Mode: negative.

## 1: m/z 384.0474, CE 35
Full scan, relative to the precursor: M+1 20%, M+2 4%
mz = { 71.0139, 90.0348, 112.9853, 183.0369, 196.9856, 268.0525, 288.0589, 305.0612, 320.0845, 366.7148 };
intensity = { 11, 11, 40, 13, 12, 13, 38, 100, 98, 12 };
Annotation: Not annotated. Observed at 8.1 min.

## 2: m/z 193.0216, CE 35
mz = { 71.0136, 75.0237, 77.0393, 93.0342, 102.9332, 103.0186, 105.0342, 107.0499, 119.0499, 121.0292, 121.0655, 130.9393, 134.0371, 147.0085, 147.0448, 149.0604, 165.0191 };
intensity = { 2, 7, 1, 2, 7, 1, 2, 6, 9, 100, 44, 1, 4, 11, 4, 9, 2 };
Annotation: No confident match or formula. The spectrum may be mixed. Observed at 8.4 min.

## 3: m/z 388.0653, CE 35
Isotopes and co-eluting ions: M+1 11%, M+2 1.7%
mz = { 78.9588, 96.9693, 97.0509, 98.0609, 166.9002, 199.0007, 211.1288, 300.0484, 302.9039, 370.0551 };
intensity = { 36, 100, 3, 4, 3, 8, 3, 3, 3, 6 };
assignment = ["O3P-", "H2O4P-", "", "C5H8NO-", "", "C4H8O7P-", "", "", "", ""]
Annotation: Tentatively 5-N-Acetyl-9-O-phospho-neuraminic acid, CC(=O)NC1C(O)CC(O)(C(=O)O)OC1C(O)C(O)COP(=O)(O)O (C11H20NO12P, [M-H]-). Class: Organooxygen compounds. Estimated probability 0.69. Observed at 5.3 min.
Ranked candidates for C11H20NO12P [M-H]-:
5-N-Acetyl-9-O-phospho-neuraminic acid, CC(=O)NC1C(O)CC(O)(C(=O)O)OC1C(O)C(O)COP(=O)(O)O 69%
CC(=O)NC(C(O)CC(=O)C(=O)O)C(O)C(O)C(O)COP(=O)(O)O 14%
none of these 17%

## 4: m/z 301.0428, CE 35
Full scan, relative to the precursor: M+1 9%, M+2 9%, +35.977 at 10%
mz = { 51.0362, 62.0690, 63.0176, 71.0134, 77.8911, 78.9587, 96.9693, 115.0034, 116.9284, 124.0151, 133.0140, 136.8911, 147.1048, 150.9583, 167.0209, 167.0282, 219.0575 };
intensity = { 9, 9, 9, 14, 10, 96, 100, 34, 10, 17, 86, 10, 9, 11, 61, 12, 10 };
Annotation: Tentative composition C8H14NO9S-. The selected precursor is its M+1 isotope peak. Observed at 1.1 min.

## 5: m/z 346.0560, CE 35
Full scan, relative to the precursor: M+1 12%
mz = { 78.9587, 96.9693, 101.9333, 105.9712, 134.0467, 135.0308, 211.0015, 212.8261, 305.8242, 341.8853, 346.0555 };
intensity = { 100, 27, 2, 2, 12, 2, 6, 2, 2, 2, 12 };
assignment = ["O3P- metaphosphate", "H2O4P- dihydrogen phosphate", "", "", "C5H4N5- deprotonated adenine", "", "", "", "", "", "C10H13N5O7P- precursor"]
Annotation: [M-H]- of C10H14N5O7P, probably adenosine 5'-monophosphate, Nc1ncnc2c1ncn2C1OC(COP(=O)(O)O)C(O)C1O. Class: Purine nucleotides. Estimated probability 0.85. Observed at 2.3 min.
Ranked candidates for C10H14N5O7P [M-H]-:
adenosine 5'-monophosphate, Nc1ncnc2c1ncn2C1OC(COP(=O)(O)O)C(O)C1O 85%
none of these 15%

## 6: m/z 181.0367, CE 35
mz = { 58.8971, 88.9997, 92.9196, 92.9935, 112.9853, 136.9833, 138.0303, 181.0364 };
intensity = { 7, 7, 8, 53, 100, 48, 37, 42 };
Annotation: The ion is C6H5N4O3-. This scan alone may not settle the call. Some main peaks are unassigned, so the spectrum may be mixed. The spectrum may be mixed. Observed at 4.3 min.

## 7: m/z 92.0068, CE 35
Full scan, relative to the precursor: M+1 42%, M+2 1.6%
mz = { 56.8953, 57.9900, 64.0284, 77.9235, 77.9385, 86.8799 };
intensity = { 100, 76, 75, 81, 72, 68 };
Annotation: Reads as inorganic or metal-containing ion. Estimated probability 0.65. Observed at 8.9 min.

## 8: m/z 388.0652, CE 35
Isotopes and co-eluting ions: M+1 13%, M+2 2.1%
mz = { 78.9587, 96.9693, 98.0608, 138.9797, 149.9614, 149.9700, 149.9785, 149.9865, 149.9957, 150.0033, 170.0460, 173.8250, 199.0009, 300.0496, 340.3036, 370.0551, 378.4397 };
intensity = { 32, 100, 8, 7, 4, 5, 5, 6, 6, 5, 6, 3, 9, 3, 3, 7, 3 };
assignment = ["O3P-", "H2O4P-", "C5H8NO-", "C2H4O5P-", "", "", "", "", "C3H5NO4P-", "C3H4NO6-", "C7H8NO4-", "", "C4H8O7P-", "", "", "", ""]
Annotation: Tentatively 5-N-Acetyl-9-O-phospho-neuraminic acid, CC(=O)NC1C(O)CC(O)(C(=O)O)OC1C(O)C(O)COP(=O)(O)O (C11H20NO12P, [M-H]-). Class: Organooxygen compounds. Estimated probability 0.68. Observed at 4.0 min.
Ranked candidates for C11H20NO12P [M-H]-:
5-N-Acetyl-9-O-phospho-neuraminic acid, CC(=O)NC1C(O)CC(O)(C(=O)O)OC1C(O)C(O)COP(=O)(O)O 68%
CC(=O)NC(C(O)CC(=O)C(=O)O)C(O)C(O)C(O)COP(=O)(O)O 14%
none of these 18%

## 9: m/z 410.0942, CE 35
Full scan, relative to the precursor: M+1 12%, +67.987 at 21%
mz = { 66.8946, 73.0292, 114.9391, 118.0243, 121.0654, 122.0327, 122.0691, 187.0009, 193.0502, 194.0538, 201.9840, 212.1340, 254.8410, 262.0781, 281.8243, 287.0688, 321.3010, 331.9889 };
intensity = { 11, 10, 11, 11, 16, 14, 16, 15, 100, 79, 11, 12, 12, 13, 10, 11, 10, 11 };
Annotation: No annotation. Observed at 8.3 min.

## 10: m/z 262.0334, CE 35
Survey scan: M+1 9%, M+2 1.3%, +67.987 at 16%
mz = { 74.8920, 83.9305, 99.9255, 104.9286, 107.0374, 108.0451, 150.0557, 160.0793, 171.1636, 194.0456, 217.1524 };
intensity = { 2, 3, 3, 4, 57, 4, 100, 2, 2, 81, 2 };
assignment = ["", "", "", "", "C6H5NO-•", "C6H6NO-", "C8H8NO2- from *c1cc(NC(C)=O)ccc1O", "", "", "C9H8NO4- (loss of CHNaO2)", ""]
Annotation: [M-H+HCOONa]- of C9H9NO4, probably N-Acetyl Mesalazine, CC(=O)Nc1ccc(O)c(C(=O)O)c1. This ion alone may not settle the call. Estimated probability 0.90. Observed at 6.7 min.

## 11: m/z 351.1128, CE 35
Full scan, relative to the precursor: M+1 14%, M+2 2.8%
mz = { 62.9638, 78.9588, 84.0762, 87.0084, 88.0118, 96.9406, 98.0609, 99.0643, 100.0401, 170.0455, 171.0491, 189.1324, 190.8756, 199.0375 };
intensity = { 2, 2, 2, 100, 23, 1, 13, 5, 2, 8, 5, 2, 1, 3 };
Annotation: Ion C13H20NO10-, likely [M-H]- of C13H21NO10; structure open. Class: Organooxygen compounds. The selected precursor is its M+1 isotope peak. Estimated probability 0.90. Observed at 2.3 min.

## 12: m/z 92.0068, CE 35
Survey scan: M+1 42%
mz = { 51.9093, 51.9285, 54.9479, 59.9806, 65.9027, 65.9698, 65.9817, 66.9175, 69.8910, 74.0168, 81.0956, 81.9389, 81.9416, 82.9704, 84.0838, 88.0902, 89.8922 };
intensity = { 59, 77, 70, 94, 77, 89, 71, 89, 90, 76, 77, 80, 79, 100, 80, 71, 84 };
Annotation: Reads as inorganic or metal-containing ion. Estimated probability 0.65. Observed at 6.1 min.

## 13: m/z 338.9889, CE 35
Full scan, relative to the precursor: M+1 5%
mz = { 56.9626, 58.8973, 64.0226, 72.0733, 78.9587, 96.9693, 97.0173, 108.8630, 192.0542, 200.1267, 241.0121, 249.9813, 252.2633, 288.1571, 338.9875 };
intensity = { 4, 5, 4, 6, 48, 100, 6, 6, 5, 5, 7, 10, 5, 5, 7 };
assignment = ["", "", "", "", "O3P-", "H2O4P-", "", "", "", "", "C6H10O8P- (loss of H3PO4)", "", "", "", "C6H13O12P2- precursor"]
Annotation: Tentatively Glucose-1,6-diphosphate, O=P(O)(O)OCC1OC(OP(=O)(O)O)C(O)C(O)C1O or a related isomer (C6H14O12P2, [M-H]-). This scan alone may not settle the call. Estimated probability 0.62. Observed at 7.7 min.
Ranked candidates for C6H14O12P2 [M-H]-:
Fructose 2,6-bisphosphate, O=P(O)(O)OCC1OC(CO)(OP(=O)(O)O)C(O)C1O 30%
Fosfructose, O=P(O)(O)OCC1OC(O)(COP(=O)(O)O)C(O)C1O 14%
Glucose-1,6-diphosphate, O=P(O)(O)OCC1OC(OP(=O)(O)O)C(O)C(O)C1O 13%
1,6-di-O-phosphono-fructose, O=C(COP(=O)(O)O)C(O)C(O)C(O)COP(=O)(O)O 7%
none of these 36%

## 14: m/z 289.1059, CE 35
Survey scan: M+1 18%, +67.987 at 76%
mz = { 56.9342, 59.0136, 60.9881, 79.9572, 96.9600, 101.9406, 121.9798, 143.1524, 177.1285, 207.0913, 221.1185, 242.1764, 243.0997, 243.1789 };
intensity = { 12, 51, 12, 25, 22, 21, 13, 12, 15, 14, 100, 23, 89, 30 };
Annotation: Neutral losses: CH2O2 to 243.0997. Observed at 9.3 min.

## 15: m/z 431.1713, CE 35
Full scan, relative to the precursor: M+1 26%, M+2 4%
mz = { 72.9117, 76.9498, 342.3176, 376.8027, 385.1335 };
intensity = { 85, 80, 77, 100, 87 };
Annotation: Tentative composition C23H27O8-. This scan alone may not settle the call. Some main peaks are unassigned, so the spectrum may be mixed. Observed at 9.2 min.

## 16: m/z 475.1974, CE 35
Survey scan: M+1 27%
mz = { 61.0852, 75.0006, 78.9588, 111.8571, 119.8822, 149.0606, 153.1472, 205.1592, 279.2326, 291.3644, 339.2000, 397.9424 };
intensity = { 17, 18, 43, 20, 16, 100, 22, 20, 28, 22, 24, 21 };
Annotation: Tentative composition C25H31O9-. This scan alone may not settle the call. Some main peaks are unassigned, so the spectrum may be mixed. Observed at 10.0 min.

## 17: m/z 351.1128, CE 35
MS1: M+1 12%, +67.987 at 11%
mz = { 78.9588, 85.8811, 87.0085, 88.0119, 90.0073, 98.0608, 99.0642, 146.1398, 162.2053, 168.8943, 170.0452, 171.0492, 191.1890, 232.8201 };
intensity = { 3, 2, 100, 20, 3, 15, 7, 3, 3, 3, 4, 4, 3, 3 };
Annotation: Ion C13H20NO10-, likely [M-H]- of C13H21NO10; structure open. Class: Organooxygen compounds. The selected precursor is its M+1 isotope peak. Estimated probability 0.90. Observed at 3.5 min.

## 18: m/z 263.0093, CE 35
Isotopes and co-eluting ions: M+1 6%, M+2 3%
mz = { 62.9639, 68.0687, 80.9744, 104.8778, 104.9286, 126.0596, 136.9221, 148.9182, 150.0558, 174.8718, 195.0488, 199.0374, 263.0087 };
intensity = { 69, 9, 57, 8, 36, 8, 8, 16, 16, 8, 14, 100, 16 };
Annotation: Ranked ion formulas (unconfirmed): C5H13O8P2- (45% of fragment height). If right, neutral C5H14O8P2, [M-H]-. Observed at 7.2 min.

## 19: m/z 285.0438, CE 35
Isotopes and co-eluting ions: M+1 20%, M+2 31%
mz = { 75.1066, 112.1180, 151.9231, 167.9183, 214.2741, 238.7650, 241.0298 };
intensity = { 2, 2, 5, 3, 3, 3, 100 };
assignment = ["", "", "", "", "", "", "C14H8ClNO-•"]
Annotation: [M-H]- of C15H11ClN2O2; probably Oxazepam, O=C1Nc2ccc(Cl)cc2C(c2ccccc2)=NC1O or a near isomer. Estimated probability 0.78. Observed at 8.8 min.
Ranked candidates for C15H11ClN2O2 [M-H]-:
Oxazepam, O=C1Nc2ccc(Cl)cc2C(c2ccccc2)=NC1O 30%
none of these 70%

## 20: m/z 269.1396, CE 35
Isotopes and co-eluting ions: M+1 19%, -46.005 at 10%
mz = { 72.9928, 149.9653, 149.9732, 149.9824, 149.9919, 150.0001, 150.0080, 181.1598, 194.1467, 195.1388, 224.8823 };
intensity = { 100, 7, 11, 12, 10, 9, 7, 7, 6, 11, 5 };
assignment = ["C2HO3-", "", "", "", "", "", "", "C12H21O- (loss of C2O4)", "", "C12H19O2- (loss of C2H2O3)", ""]
Annotation: The ion is C14H21O5-. This scan alone may not settle the call. Estimated probability 0.93. Observed at 9.4 min.

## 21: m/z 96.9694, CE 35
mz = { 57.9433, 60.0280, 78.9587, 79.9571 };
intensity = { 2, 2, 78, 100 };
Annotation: Reads as inorganic or metal-containing ion. Estimated probability 0.65. The spectrum may be mixed. Observed at 7.0 min.

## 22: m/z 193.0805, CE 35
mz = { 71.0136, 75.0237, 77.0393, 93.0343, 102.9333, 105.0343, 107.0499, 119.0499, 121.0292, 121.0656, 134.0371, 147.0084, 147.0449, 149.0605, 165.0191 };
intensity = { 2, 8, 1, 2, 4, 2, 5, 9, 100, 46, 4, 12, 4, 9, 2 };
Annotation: Unknown. The spectrum may be mixed. Observed at 8.3 min.

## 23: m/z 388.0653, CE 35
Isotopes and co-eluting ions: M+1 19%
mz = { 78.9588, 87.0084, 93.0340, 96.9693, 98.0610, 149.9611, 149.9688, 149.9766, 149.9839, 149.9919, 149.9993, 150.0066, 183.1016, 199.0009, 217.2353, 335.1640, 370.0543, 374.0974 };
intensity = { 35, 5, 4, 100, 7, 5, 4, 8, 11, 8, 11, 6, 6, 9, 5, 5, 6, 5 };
assignment = ["O3P-", "C3H3O3-", "C6H5O-", "H2O4P-", "C5H8NO-", "", "", "", "", "", "", "", "C10H15O3-", "C4H8O7P-", "", "", "C11H17NO11P- (loss of H2O)", ""]
Annotation: Tentatively 5-N-Acetyl-9-O-phospho-neuraminic acid, CC(=O)NC1C(O)CC(O)(C(=O)O)OC1C(O)C(O)COP(=O)(O)O (C11H20NO12P, [M-H]-). Class: Organooxygen compounds. Estimated probability 0.65. Observed at 3.1 min.
Ranked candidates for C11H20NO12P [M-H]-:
5-N-Acetyl-9-O-phospho-neuraminic acid, CC(=O)NC1C(O)CC(O)(C(=O)O)OC1C(O)C(O)COP(=O)(O)O 65%
CC(=O)NC(C(O)CC(=O)C(=O)O)C(O)C(O)C(O)COP(=O)(O)O 14%
none of these 21%

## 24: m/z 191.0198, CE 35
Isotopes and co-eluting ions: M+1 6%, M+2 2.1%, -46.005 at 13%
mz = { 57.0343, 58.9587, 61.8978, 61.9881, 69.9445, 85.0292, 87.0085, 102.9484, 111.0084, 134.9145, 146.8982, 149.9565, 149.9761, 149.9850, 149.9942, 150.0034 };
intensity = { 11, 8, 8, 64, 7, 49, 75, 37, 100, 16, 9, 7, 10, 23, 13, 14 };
assignment = ["C3H5O-", "", "", "", "", "C4H5O2-", "C3H3O3-", "", "C5H3O3- (loss of CH4O4)", "", "", "", "", "", "", ""]
Annotation: The ion is C6H7O7-. This scan alone may not settle the call. Estimated probability 0.97. Observed at 1.9 min.

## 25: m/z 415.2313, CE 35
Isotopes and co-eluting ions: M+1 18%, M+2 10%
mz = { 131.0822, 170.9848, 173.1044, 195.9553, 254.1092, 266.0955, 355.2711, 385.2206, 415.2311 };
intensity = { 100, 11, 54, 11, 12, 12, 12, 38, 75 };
assignment = ["C5H11N2O2-", "", "C6H13N4O2-", "", "C6H16N5O6-", "", "", "C16H29N6O5- (loss of CH2O)", "C17H31N6O6- precursor"]
Annotation: Tentative composition C17H31N6O6-. Estimated probability 0.87. Observed at 5.2 min.

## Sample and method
Sample origin: Homo sapiens
Mass spectrometer: Thermo Fusion Tribrid Orbitrap
Study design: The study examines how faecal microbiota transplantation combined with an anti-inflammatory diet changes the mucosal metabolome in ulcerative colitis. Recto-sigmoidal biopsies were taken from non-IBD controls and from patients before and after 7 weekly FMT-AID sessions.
Clinical group: ulcerative colitis
Material: colon biopsy
Treatment: after FMT-AID
Sample: factor: Post-FMT; sample source: Biopsy
Data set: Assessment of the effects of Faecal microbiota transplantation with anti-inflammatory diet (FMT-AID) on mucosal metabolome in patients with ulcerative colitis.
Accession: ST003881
